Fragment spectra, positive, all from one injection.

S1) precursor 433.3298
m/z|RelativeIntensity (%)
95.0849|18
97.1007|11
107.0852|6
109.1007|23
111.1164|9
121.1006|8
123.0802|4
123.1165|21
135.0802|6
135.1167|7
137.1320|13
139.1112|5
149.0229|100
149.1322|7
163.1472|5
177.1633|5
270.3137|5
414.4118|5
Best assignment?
Fragments with one fitting formula: 149.1322 C11H17+, 137.1320 C10H17+, 135.1167 C10H15+, 135.0802 C9H11O+, 123.1165 C9H15+, 121.1006 C9H13+, 111.1164 C8H15+, 109.1007 C8H13+, 107.0852 C8H11+, 97.1007 C7H13+, 95.0849 C7H11+. Eluted at 3112 s.

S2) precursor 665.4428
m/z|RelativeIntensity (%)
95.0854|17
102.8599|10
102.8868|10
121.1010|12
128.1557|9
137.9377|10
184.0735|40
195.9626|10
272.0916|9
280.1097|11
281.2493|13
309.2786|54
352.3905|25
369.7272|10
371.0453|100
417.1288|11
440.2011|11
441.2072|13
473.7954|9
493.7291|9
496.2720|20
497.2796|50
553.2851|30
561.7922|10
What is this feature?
Fragments with one fitting formula: 121.1010 C9H13+, 95.0854 C7H11+. Eluted at 3291 s.

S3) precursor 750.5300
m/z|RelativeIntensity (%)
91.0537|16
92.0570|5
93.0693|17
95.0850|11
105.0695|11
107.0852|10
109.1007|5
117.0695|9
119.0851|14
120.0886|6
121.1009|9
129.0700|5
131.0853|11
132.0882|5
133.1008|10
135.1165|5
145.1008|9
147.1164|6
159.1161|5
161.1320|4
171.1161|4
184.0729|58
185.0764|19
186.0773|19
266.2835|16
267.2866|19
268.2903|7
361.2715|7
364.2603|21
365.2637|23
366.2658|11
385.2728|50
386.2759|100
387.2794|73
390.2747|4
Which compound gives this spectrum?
Fragments with one fitting formula: 147.1164 C11H15+, 145.1008 C11H13+, 133.1008 C10H13+, 131.0853 C10H11+, 121.1009 C9H13+, 119.0851 C9H11+, 117.0695 C9H9+, 109.1007 C8H13+, 107.0852 C8H11+, 105.0695 C8H9+, 95.0850 C7H11+, 93.0693 C7H9+, 91.0537 C7H7+. Commonly read as 91.0537 (benzyl or tropylium), though other structures fit. Eluted at 3280 s.

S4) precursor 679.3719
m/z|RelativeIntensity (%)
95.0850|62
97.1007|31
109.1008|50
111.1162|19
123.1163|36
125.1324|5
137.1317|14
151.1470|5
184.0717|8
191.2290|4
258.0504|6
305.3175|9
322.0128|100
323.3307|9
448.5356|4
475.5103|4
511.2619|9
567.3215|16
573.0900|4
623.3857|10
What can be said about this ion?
Fragments with one fitting formula: 137.1317 C10H17+, 125.1324 C9H17+, 123.1163 C9H15+, 111.1162 C8H15+, 109.1008 C8H13+, 97.1007 C7H13+, 95.0850 C7H11+. Eluted at 3336 s.

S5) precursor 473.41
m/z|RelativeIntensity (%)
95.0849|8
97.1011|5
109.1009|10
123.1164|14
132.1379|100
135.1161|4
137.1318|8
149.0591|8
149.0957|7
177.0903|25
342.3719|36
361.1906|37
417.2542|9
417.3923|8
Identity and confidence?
Fragments with one fitting formula: 149.0957 C10H13O+, 137.1318 C10H17+, 132.1379 C7H18NO+, 123.1164 C9H15+, 109.1009 C8H13+, 97.1011 C7H13+, 95.0849 C7H11+. Eluted at 3245 s.

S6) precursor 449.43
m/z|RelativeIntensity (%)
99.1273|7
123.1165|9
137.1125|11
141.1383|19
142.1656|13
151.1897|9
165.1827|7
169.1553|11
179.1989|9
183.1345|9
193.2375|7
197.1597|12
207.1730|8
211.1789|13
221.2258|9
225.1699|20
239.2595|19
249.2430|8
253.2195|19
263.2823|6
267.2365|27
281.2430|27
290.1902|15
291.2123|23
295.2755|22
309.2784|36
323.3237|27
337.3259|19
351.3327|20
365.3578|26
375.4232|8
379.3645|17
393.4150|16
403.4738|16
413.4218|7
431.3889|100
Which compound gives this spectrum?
Fragments with one fitting formula: 141.1383 C8H17N2+, 123.1165 C9H15+. Eluted at 3225 s.

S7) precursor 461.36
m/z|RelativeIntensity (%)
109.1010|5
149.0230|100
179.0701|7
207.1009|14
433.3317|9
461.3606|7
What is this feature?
No annotation. Eluted at 3206 s.

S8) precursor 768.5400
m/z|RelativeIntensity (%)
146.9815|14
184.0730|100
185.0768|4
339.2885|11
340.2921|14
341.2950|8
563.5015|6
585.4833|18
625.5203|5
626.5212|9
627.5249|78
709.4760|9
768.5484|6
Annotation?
Best ion formula, uncertain: C43H77NO8P+. What was isolated is the M+2 isotope of that ion. Eluted at 3256 s.

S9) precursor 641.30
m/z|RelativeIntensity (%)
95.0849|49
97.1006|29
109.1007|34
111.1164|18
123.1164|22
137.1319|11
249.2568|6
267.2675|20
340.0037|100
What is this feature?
Fragments with one fitting formula: 137.1319 C10H17+, 123.1164 C9H15+, 111.1164 C8H15+, 109.1007 C8H13+, 97.1006 C7H13+, 95.0849 C7H11+. Eluted at 3158 s.

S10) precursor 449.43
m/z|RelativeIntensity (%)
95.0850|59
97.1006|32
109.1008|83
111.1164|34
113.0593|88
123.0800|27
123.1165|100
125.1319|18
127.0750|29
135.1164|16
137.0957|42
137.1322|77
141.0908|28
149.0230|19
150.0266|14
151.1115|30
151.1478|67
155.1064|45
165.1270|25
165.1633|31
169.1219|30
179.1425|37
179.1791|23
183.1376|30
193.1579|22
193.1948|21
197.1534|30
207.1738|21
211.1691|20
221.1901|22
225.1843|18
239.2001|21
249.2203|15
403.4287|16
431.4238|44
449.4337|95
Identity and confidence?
Fragments with one fitting formula: 169.1219 C10H17O2+, 165.1633 C12H21+, 165.1270 C11H17O+, 155.1064 C9H15O2+, 151.1478 C11H19+, 151.1115 C10H15O+, 141.0908 C8H13O2+, 137.1322 C10H17+, 137.0957 C9H13O+, 135.1164 C10H15+, 127.0750 C7H11O2+, 125.1319 C9H17+, 123.1165 C9H15+, 123.0800 C8H11O+, 113.0593 C6H9O2+, 111.1164 C8H15+, 109.1008 C8H13+, 97.1006 C7H13+, 95.0850 C7H11+. Eluted at 3286 s.

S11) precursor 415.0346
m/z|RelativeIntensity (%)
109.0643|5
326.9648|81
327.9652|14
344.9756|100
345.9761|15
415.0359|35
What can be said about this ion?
Reads as inorganic or metal-containing ion. Eluted at 3332 s.

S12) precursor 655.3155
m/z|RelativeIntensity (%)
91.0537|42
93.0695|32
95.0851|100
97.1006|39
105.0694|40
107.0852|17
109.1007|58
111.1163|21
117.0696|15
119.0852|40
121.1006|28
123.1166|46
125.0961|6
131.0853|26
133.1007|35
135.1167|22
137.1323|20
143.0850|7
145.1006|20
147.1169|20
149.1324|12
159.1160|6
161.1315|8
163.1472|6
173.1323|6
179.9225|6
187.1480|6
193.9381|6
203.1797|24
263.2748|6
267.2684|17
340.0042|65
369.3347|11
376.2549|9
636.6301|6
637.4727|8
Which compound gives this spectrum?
Fragments with one fitting formula: 173.1323 C13H17+, 163.1472 C12H19+, 161.1315 C12H17+, 159.1160 C12H15+, 149.1324 C11H17+, 147.1169 C11H15+, 145.1006 C11H13+, 143.0850 C11H11+, 137.1323 C10H17+, 135.1167 C10H15+, 133.1007 C10H13+, 131.0853 C10H11+, 125.0961 C8H13O+, 123.1166 C9H15+, 121.1006 C9H13+, 119.0852 C9H11+, 117.0696 C9H9+, 111.1163 C8H15+, 109.1007 C8H13+, 107.0852 C8H11+, 105.0694 C8H9+, 97.1006 C7H13+, 95.0851 C7H11+, 93.0695 C7H9+, 91.0537 C7H7+. Commonly read as 91.0537 (benzyl or tropylium), though other structures fit. Eluted at 3308 s.

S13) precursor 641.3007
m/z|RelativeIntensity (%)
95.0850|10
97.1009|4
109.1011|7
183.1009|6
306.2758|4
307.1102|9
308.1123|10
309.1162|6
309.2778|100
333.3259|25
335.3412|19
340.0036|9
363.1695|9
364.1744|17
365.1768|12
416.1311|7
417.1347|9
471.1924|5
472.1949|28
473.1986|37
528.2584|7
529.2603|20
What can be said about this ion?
Fragments with one fitting formula: 109.1011 C8H13+, 95.0850 C7H11+. Eluted at 3286 s.

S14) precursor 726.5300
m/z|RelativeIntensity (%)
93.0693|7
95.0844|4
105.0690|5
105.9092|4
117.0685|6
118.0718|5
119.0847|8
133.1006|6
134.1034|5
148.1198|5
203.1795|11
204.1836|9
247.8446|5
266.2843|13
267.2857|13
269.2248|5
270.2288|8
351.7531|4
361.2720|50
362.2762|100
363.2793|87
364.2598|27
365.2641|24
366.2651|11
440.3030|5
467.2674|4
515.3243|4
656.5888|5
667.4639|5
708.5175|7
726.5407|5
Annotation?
Best ion formula, uncertain: C41H75NO7P+. Class: Glycerophospholipids. What was isolated is the M+2 isotope of that ion. Eluted at 3325 s.

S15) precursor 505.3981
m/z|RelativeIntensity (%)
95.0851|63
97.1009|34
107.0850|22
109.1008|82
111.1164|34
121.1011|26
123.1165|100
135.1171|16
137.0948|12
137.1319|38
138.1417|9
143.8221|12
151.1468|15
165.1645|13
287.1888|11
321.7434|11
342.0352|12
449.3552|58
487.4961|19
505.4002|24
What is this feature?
Fragments with one fitting formula: 137.1319 C10H17+, 123.1165 C9H15+, 121.1011 C9H13+, 111.1164 C8H15+, 109.1008 C8H13+, 107.0850 C8H11+, 97.1009 C7H13+, 95.0851 C7H11+. Eluted at 3296 s.

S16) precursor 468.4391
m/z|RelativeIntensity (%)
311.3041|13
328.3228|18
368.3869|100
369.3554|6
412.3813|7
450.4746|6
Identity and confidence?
Not annotated. Eluted at 3101 s.

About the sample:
Species: Homo sapiens
Instrument: LTQ Orbitrap Velos
This injection: material: primary human microvascular endothelial cells; time: 12 h; treatment: mock infection; extract: MPLEx chloroform phase (lipids); method: lipidomics, positive mode, HSS T3 column, LTQ Orbitrap Velos
Data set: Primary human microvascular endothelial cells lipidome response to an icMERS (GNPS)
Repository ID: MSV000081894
